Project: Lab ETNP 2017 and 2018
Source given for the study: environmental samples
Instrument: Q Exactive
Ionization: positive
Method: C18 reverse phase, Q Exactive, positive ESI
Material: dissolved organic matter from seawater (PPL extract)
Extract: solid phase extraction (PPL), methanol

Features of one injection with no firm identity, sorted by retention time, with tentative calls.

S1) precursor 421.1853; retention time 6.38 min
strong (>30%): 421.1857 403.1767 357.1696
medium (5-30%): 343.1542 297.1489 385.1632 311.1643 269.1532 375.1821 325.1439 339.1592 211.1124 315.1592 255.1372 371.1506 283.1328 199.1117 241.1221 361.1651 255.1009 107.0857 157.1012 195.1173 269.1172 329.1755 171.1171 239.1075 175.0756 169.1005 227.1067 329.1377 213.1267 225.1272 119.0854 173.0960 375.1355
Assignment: C22H29O8+; most likely C22H28O8 as [M+H]+. No structure assigned. (p = 0.86).
Annotated peaks: 421.1857 C22H29O8+ (precursor); 361.1651 C20H25O6+ (loss of C2H4O2); 357.1696 C21H25O5+ (loss of CH2O2 + H2O); 343.1542 C20H23O5+ (loss of C2H6O3); 339.1592 C21H23O4+ (loss of CH6O4); 329.1755 C20H25O4+ (loss of C2H4O4); 329.1377 C19H21O5+ (loss of C3H8O3); 325.1439 C20H21O4+ (loss of C2H8O4); 315.1592 C19H23O4+; 311.1643 C20H23O3+; 297.1489 C19H21O3+; 283.1328 C18H19O3+; 269.1532 C18H21O2+; 269.1172 C17H17O3+; 255.1372 C17H19O2+; 255.1009 C16H15O3+; 241.1221 C16H17O2+; 239.1075 C16H15O2+; 227.1067 C15H15O2+; 225.1272 C16H17O+; 213.1267 C15H17O+; 211.1124 C15H15O+; 199.1117 C14H15O+; 195.1173 C15H15+; 175.0756 C11H11O2+; 173.0960 C12H13O+; 171.1171 C13H15+; 169.1005 C13H13+; 157.1012 C12H13+; 119.0854 C9H11+; 107.0857 C8H11+

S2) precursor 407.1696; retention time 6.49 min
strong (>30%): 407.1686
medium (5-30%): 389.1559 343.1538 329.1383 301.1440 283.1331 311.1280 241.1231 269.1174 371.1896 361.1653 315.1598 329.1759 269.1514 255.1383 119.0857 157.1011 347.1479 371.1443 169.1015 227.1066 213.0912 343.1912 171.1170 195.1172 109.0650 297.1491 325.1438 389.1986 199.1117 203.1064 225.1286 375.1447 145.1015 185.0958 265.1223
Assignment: C21H27O8+; most likely C21H26O8 as [M+H]+. No structure assigned. (p = 0.75).
Annotated peaks: 407.1686 C21H27O8+ (precursor); 375.1447 C20H23O7+ (loss of CH4O); 361.1653 C20H25O6+ (loss of CH2O2); 347.1479 C19H23O6+ (loss of C2H4O2); 343.1538 C20H23O5+ (loss of CH2O2 + H2O); 329.1383 C19H21O5+ (loss of C2H6O3); 325.1438 C20H21O4+ (loss of CH6O4); 315.1598 C19H23O4+ (loss of C2H4O4); 311.1280 C19H19O4+ (loss of C2H8O4); 301.1440 C18H21O4+; 297.1491 C19H21O3+; 283.1331 C18H19O3+; 269.1174 C17H17O3+; 265.1223 C18H17O2+; 255.1383 C17H19O2+; 241.1231 C16H17O2+; 227.1066 C15H15O2+; 213.0912 C14H13O2+; 203.1064 C13H15O2+; 199.1117 C14H15O+; 195.1172 C15H15+; 185.0958 C13H13O+; 171.1170 C13H15+; 169.1015 C13H13+; 157.1011 C12H13+; 145.1015 C11H13+; 119.0857 C9H11+; 109.0650 C7H9O+

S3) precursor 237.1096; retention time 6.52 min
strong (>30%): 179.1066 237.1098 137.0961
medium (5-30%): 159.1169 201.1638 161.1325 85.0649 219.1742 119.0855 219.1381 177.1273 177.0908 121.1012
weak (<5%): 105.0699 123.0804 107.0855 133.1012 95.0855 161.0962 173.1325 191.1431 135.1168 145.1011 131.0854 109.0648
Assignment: Ion formula probably C11H18NaO4+. (p = 0.59).
Annotated peaks: 237.1098 C11H18NaO4+ (precursor); 179.1066 C11H15O2+ (loss of H3NaO2); 177.0908 C11H13O2+ (loss of H5NaO2); 137.0961 C9H13O+; 133.1012 C10H13+; 123.0804 C8H11O+; 121.1012 C9H13+; 119.0855 C9H11+; 107.0855 C8H11+; 105.0699 C8H9+; 95.0855 C7H11+; 85.0649 C5H9O+

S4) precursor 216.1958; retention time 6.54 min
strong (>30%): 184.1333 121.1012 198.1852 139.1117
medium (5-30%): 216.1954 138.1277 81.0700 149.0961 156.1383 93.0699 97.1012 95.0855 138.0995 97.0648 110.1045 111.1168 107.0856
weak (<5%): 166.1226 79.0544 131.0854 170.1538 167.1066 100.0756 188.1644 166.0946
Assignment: The ion is C12H26NO2+. (p = 0.95).
Annotated peaks: 216.1954 C12H26NO2+ (precursor); 198.1852 C12H24NO+ (loss of H2O); 156.1383 C9H18NO+ (loss of C3H8O); 139.1117 C9H15O+ (loss of C3H11NO); 138.1277 C9H16N+ (loss of C3H10O2); 121.1012 C9H13+ (loss of C3H13NO2); 111.1168 C8H15+; 107.0856 C8H11+; 97.1012 C7H13+; 97.0648 C6H9O+; 95.0855 C7H11+; 93.0699 C7H9+; 81.0700 C6H9+; 79.0544 C6H7+

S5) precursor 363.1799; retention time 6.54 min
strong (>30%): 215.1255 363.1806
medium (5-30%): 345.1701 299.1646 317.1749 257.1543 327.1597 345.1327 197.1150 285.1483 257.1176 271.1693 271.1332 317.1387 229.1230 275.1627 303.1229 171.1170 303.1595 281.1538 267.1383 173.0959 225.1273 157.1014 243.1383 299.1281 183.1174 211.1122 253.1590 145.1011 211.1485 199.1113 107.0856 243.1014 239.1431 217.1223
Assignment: C20H27O6+; most likely C20H26O6 as [M+H]+. No structure assigned. (p = 0.92).
Annotated peaks: 363.1806 C20H27O6+ (precursor); 345.1701 C20H25O5+ (loss of H2O); 327.1597 C20H23O4+ (loss of 2 H2O); 317.1749 C19H25O4+ (loss of CH2O2); 317.1387 C18H21O5+ (loss of C2H6O); 303.1595 C18H23O4+ (loss of C2H4O2); 303.1229 C17H19O5+ (loss of C3H8O); 299.1646 C19H23O3+ (loss of CH2O2 + H2O); 299.1281 C18H19O4+ (loss of C2H8O2); 285.1483 C18H21O3+ (loss of C2H6O3); 281.1538 C19H21O2+ (loss of CH6O4); 271.1693 C18H23O2+ (loss of C2H4O4); 271.1332 C17H19O3+ (loss of C3H8O3); 267.1383 C18H19O2+ (loss of C2H8O4); 257.1543 C17H21O2+; 257.1176 C16H17O3+; 253.1590 C18H21O+; 243.1383 C16H19O2+; 243.1014 C15H15O3+; 239.1431 C17H19O+; 229.1230 C15H17O2+; 225.1273 C16H17O+; 217.1223 C14H17O2+; 211.1485 C16H19+; 211.1122 C15H15O+; 199.1113 C14H15O+; 183.1174 C14H15+; 173.0959 C12H13O+; 171.1170 C13H15+; 157.1014 C12H13+; 145.1011 C11H13+; 107.0856 C8H11+

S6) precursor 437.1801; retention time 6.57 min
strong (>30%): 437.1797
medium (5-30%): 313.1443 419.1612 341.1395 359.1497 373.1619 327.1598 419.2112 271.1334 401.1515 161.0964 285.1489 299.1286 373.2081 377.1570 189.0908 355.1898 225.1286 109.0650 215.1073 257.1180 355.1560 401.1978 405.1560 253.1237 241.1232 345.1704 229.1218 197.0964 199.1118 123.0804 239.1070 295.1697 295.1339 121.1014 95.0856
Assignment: Ion formula probably C22H29O9+. Class: Prenol lipids. (p = 0.81).
Possible structures for C22H28O9 [M+H]+ (probability): holocanthone, CC(=O)OC1C(=O)OC2CC3C(C)=CC(=O)C(O)C3(C)C3C4(O)OCC23C1C(C)C4O: 37%; none of these: 63%
Annotated peaks: 437.1797 C22H29O9+ (precursor); 359.1497 C20H23O6+ (loss of C2H6O3); 345.1704 C20H25O5+ (loss of C2H4O4); 327.1598 C20H23O4+; 313.1443 C19H21O4+; 299.1286 C18H19O4+; 295.1697 C20H23O2+; 285.1489 C18H21O3+; 271.1334 C17H19O3+; 257.1180 C16H17O3+; 241.1232 C16H17O2+; 239.1070 C16H15O2+; 229.1218 C15H17O2+; 215.1073 C14H15O2+; 199.1118 C14H15O+; 197.0964 C14H13O+; 189.0908 C12H13O2+; 161.0964 C11H13O+; 123.0804 C8H11O+; 121.1014 C9H13+; 109.0650 C7H9O+; 95.0856 C7H11+

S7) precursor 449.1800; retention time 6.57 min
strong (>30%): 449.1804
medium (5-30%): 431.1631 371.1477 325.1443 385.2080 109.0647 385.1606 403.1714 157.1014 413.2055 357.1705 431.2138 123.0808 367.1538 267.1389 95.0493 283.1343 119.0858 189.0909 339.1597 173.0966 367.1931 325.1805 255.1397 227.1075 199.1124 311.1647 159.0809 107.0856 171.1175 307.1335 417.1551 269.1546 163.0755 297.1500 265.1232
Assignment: Ion formula probably C23H29O9+. (p = 0.77).
Annotated peaks: 449.1804 C23H29O9+ (precursor); 417.1551 C22H25O8+ (loss of CH4O); 367.1538 C22H23O5+ (loss of CH6O4); 357.1705 C21H25O5+ (loss of C2H4O4); 339.1597 C21H23O4+; 325.1805 C21H25O3+; 325.1443 C20H21O4+; 311.1647 C20H23O3+; 307.1335 C20H19O3+; 265.1232 C18H17O2+; 227.1075 C15H15O2+; 199.1124 C14H15O+; 189.0909 C12H13O2+; 173.0966 C12H13O+; 171.1175 C13H15+; 163.0755 C10H11O2+; 159.0809 C11H11O+; 157.1014 C12H13+; 123.0808 C8H11O+; 119.0858 C9H11+; 109.0647 C7H9O+; 107.0856 C8H11+; 95.0493 C6H7O+

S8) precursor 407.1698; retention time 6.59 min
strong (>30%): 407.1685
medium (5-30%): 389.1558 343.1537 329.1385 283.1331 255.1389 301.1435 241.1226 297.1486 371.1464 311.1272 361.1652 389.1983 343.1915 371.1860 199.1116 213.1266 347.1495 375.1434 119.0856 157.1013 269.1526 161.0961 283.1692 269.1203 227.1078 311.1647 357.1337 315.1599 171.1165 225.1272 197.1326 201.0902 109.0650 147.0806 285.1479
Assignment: C21H27O8+; most likely C21H26O8 as [M+H]+. No structure assigned. (p = 0.74).
Annotated peaks: 407.1685 C21H27O8+ (precursor); 375.1434 C20H23O7+ (loss of CH4O); 361.1652 C20H25O6+ (loss of CH2O2); 357.1337 C20H21O6+ (loss of CH6O2); 347.1495 C19H23O6+ (loss of C2H4O2); 343.1537 C20H23O5+ (loss of CH2O2 + H2O); 329.1385 C19H21O5+ (loss of C2H6O3); 315.1599 C19H23O4+ (loss of C2H4O4); 311.1647 C20H23O3+ (loss of CH4O5); 311.1272 C19H19O4+ (loss of C2H8O4); 301.1435 C18H21O4+; 297.1486 C19H21O3+; 285.1479 C18H21O3+; 283.1692 C19H23O2+; 283.1331 C18H19O3+; 269.1526 C18H21O2+; 241.1226 C16H17O2+; 225.1272 C16H17O+; 213.1266 C15H17O+; 201.0902 C13H13O2+; 199.1116 C14H15O+; 197.1326 C15H17+; 171.1165 C13H15+; 161.0961 C11H13O+; 157.1013 C12H13+; 147.0806 C10H11O+; 119.0856 C9H11+; 109.0650 C7H9O+

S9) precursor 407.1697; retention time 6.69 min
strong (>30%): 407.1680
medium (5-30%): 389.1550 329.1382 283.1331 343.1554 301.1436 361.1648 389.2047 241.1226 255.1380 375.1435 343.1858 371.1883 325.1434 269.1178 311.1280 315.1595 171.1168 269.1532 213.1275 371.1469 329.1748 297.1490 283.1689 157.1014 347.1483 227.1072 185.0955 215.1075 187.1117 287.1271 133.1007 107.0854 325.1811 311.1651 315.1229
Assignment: C21H27O8+; most likely C21H26O8 as [M+H]+. No structure assigned. (p = 0.75).
Annotated peaks: 407.1680 C21H27O8+ (precursor); 375.1435 C20H23O7+ (loss of CH4O); 361.1648 C20H25O6+ (loss of CH2O2); 347.1483 C19H23O6+ (loss of C2H4O2); 329.1748 C20H25O4+ (loss of CH2O4); 329.1382 C19H21O5+ (loss of C2H6O3); 325.1434 C20H21O4+ (loss of CH6O4); 315.1595 C19H23O4+ (loss of C2H4O4); 315.1229 C18H19O5+ (loss of C3H8O3); 311.1651 C20H23O3+ (loss of CH4O5); 311.1280 C19H19O4+ (loss of C2H8O4); 301.1436 C18H21O4+; 297.1490 C19H21O3+; 287.1271 C17H19O4+; 283.1689 C19H23O2+; 283.1331 C18H19O3+; 269.1532 C18H21O2+; 269.1178 C17H17O3+; 255.1380 C17H19O2+; 241.1226 C16H17O2+; 227.1072 C15H15O2+; 215.1075 C14H15O2+; 213.1275 C15H17O+; 187.1117 C13H15O+; 185.0955 C13H13O+; 171.1168 C13H15+; 157.1014 C12H13+; 133.1007 C10H13+; 107.0854 C8H11+

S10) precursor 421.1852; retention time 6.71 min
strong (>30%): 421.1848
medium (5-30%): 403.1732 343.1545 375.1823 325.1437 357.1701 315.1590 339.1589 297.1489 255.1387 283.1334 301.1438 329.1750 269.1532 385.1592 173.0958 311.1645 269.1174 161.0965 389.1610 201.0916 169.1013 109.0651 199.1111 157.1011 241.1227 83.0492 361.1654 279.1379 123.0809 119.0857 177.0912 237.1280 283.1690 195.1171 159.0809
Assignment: C22H29O8+; most likely C22H28O8 as [M+H]+. No structure assigned. (p = 0.83).
Annotated peaks: 421.1848 C22H29O8+ (precursor); 361.1654 C20H25O6+ (loss of C2H4O2); 357.1701 C21H25O5+ (loss of CH2O2 + H2O); 343.1545 C20H23O5+ (loss of C2H6O3); 339.1589 C21H23O4+ (loss of CH6O4); 329.1750 C20H25O4+ (loss of C2H4O4); 325.1437 C20H21O4+ (loss of C2H8O4); 315.1590 C19H23O4+; 311.1645 C20H23O3+; 301.1438 C18H21O4+; 297.1489 C19H21O3+; 283.1690 C19H23O2+; 283.1334 C18H19O3+; 279.1379 C19H19O2+; 269.1532 C18H21O2+; 269.1174 C17H17O3+; 255.1387 C17H19O2+; 241.1227 C16H17O2+; 237.1280 C17H17O+; 201.0916 C13H13O2+; 199.1111 C14H15O+; 195.1171 C15H15+; 177.0912 C11H13O2+; 173.0958 C12H13O+; 169.1013 C13H13+; 161.0965 C11H13O+; 159.0809 C11H11O+; 157.1011 C12H13+; 123.0809 C8H11O+; 119.0857 C9H11+; 109.0651 C7H9O+; 83.0492 C5H7O+

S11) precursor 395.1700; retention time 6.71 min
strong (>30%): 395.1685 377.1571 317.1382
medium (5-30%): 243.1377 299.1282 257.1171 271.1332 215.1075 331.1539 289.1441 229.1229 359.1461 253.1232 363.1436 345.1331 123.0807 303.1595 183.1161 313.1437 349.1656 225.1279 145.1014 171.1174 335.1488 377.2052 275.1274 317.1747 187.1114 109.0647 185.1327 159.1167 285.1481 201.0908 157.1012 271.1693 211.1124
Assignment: C20H27O8+; most likely C20H26O8 as [M+H]+. No structure assigned. (p = 0.92).
Annotated peaks: 395.1685 C20H27O8+ (precursor); 363.1436 C19H23O7+ (loss of CH4O); 345.1331 C19H21O6+ (loss of CH6O2); 335.1488 C18H23O6+ (loss of C2H4O2); 331.1539 C19H23O5+ (loss of CH2O2 + H2O); 317.1747 C19H25O4+ (loss of CH2O4); 317.1382 C18H21O5+ (loss of C2H6O3); 313.1437 C19H21O4+ (loss of CH6O4); 303.1595 C18H23O4+ (loss of C2H4O4); 299.1282 C18H19O4+ (loss of C2H8O4); 289.1441 C17H21O4+; 285.1481 C18H21O3+; 275.1274 C16H19O4+; 271.1693 C18H23O2+; 271.1332 C17H19O3+; 257.1171 C16H17O3+; 253.1232 C17H17O2+; 243.1377 C16H19O2+; 229.1229 C15H17O2+; 225.1279 C16H17O+; 215.1075 C14H15O2+; 211.1124 C15H15O+; 201.0908 C13H13O2+; 187.1114 C13H15O+; 185.1327 C14H17+; 183.1161 C14H15+; 171.1174 C13H15+; 159.1167 C12H15+; 157.1012 C12H13+; 145.1014 C11H13+; 123.0807 C8H11O+; 109.0647 C7H9O+

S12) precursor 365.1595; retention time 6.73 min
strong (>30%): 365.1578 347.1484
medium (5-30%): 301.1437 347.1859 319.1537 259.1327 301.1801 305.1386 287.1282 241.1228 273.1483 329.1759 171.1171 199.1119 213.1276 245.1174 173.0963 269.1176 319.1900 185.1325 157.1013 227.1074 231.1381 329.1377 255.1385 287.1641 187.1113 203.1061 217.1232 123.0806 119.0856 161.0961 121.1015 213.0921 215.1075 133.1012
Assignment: C19H25O7+; most likely C19H24O7 as [M+H]+. No structure assigned. (p = 0.87).
Annotated peaks: 365.1578 C19H25O7+ (precursor); 347.1484 C19H23O6+ (loss of H2O); 329.1377 C19H21O5+ (loss of 2 H2O); 319.1537 C18H23O5+ (loss of CH2O2); 305.1386 C17H21O5+ (loss of C2H4O2); 301.1437 C18H21O4+ (loss of CH2O2 + H2O); 287.1641 C18H23O3+ (loss of CH2O4); 287.1282 C17H19O4+ (loss of C2H6O3); 273.1483 C17H21O3+ (loss of C2H4O4); 269.1176 C17H17O3+ (loss of C2H8O4); 259.1327 C16H19O3+; 255.1385 C17H19O2+; 245.1174 C15H17O3+; 241.1228 C16H17O2+; 231.1381 C15H19O2+; 227.1074 C15H15O2+; 217.1232 C14H17O2+; 215.1075 C14H15O2+; 213.1276 C15H17O+; 203.1061 C13H15O2+; 199.1119 C14H15O+; 187.1113 C13H15O+; 185.1325 C14H17+; 173.0963 C12H13O+; 171.1171 C13H15+; 161.0961 C11H13O+; 157.1013 C12H13+; 133.1012 C10H13+; 123.0806 C8H11O+; 121.1015 C9H13+; 119.0856 C9H11+

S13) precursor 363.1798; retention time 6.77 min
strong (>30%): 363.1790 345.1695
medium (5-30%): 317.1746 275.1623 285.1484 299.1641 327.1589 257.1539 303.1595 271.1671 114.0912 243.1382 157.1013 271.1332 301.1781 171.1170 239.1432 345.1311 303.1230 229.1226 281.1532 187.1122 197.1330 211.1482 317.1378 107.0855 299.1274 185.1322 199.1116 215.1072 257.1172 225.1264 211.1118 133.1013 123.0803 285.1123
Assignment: C20H27O6+; most likely C20H26O6 as [M+H]+. No structure assigned. (p = 0.83).
Annotated peaks: 363.1790 C20H27O6+ (precursor); 345.1695 C20H25O5+ (loss of H2O); 327.1589 C20H23O4+ (loss of 2 H2O); 317.1746 C19H25O4+ (loss of CH2O2); 317.1378 C18H21O5+ (loss of C2H6O); 303.1595 C18H23O4+ (loss of C2H4O2); 303.1230 C17H19O5+ (loss of C3H8O); 299.1641 C19H23O3+ (loss of CH2O2 + H2O); 299.1274 C18H19O4+ (loss of C2H8O2); 285.1484 C18H21O3+ (loss of C2H6O3); 285.1123 C17H17O4+ (loss of C3H10O2); 281.1532 C19H21O2+ (loss of CH6O4); 271.1332 C17H19O3+ (loss of C3H8O3); 257.1539 C17H21O2+; 257.1172 C16H17O3+; 243.1382 C16H19O2+; 239.1432 C17H19O+; 229.1226 C15H17O2+; 225.1264 C16H17O+; 215.1072 C14H15O2+; 211.1482 C16H19+; 211.1118 C15H15O+; 199.1116 C14H15O+; 197.1330 C15H17+; 187.1122 C13H15O+; 185.1322 C14H17+; 171.1170 C13H15+; 157.1013 C12H13+; 133.1013 C10H13+; 123.0803 C8H11O+; 107.0855 C8H11+

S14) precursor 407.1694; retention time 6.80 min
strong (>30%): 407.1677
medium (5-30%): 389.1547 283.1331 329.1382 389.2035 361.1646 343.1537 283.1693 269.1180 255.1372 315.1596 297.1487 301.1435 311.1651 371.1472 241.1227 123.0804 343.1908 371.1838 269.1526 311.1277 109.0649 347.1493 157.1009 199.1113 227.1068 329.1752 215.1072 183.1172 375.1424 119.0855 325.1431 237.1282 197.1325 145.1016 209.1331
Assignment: C21H27O8+; most likely C21H26O8 as [M+H]+. No structure assigned. (p = 0.86).
Annotated peaks: 407.1677 C21H27O8+ (precursor); 361.1646 C20H25O6+ (loss of CH2O2); 347.1493 C19H23O6+ (loss of C2H4O2); 343.1537 C20H23O5+ (loss of CH2O2 + H2O); 329.1752 C20H25O4+ (loss of CH2O4); 329.1382 C19H21O5+ (loss of C2H6O3); 325.1431 C20H21O4+ (loss of CH6O4); 315.1596 C19H23O4+ (loss of C2H4O4); 311.1277 C19H19O4+ (loss of C2H8O4); 301.1435 C18H21O4+; 297.1487 C19H21O3+; 283.1693 C19H23O2+; 283.1331 C18H19O3+; 269.1526 C18H21O2+; 269.1180 C17H17O3+; 255.1372 C17H19O2+; 241.1227 C16H17O2+; 237.1282 C17H17O+; 227.1068 C15H15O2+; 215.1072 C14H15O2+; 209.1331 C16H17+; 199.1113 C14H15O+; 197.1325 C15H17+; 183.1172 C14H15+; 157.1009 C12H13+; 145.1016 C11H13+; 123.0804 C8H11O+; 119.0855 C9H11+; 109.0649 C7H9O+

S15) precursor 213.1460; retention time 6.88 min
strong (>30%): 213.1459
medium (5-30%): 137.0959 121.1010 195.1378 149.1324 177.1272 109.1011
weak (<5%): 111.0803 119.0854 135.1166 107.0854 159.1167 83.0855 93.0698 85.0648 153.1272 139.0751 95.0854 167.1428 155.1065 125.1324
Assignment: The ion is C10H22NaO3+. Another ion of the same compound would help confirm this.

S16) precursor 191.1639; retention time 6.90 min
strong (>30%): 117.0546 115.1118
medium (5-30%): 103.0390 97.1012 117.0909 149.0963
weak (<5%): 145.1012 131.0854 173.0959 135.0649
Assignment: Ion formula probably C10H23O3+. Much of the strong signal is not assigned to this ion.
